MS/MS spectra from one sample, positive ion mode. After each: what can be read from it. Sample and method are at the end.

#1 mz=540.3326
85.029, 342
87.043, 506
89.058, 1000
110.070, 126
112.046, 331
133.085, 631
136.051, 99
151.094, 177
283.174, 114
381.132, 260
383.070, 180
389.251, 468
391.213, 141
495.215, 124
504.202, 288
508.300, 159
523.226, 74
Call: Neutral losses: CH4O to 508.300. Low-mass fragments fit 110.070 C5H8N3+, 85.029 C4H5O2+. No formula scored well. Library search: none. RT = 0.8 min

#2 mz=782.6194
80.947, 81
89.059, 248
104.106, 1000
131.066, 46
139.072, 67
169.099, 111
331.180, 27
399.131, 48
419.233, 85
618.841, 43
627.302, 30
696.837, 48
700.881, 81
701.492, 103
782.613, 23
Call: Low-mass fragments fit 104.106 C5H14NO+, 89.059 C4H9O2+. No formula scored well. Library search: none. RT = 0.9 min

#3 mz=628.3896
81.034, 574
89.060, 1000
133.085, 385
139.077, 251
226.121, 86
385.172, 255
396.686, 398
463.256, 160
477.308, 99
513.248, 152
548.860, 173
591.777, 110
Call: Low-mass fragments fit 89.060 C4H9O2+, 81.034 C5H5O+. No formula scored well. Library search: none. RT = 0.9 min

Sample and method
Instrument: 6560 Q-TOF LC/MS
Study design: Untargeted LC-HRMS lipidomics platform applied to zebrafish liver tissue.
Preparation in this study: Lipid extraction of zebrafish liver; LC-MS/MS on an Agilent 6560 ion mobility Q-TOF, MS2 acquisition of pooled QC samples.
Run type: pooled QC
Project: Lipidomics of zebrafish liver tissues
